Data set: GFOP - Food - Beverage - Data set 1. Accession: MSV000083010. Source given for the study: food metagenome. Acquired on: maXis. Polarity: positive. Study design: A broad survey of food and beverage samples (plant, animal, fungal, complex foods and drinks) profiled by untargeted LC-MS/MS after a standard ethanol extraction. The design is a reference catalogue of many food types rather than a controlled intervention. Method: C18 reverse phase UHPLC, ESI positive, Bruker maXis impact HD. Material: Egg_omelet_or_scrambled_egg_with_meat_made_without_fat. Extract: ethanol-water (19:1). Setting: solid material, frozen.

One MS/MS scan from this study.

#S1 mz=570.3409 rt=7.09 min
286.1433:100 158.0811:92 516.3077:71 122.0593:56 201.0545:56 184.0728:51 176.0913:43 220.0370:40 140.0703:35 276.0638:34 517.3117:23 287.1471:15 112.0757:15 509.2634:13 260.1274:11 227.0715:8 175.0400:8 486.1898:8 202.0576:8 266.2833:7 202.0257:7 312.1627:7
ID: Losses from the precursor: 3 H2O to 516.3077. Small ions: 158.0811 C7H12NO3+, 140.0703 C7H10NO2+, 112.0757 C6H10NO+.
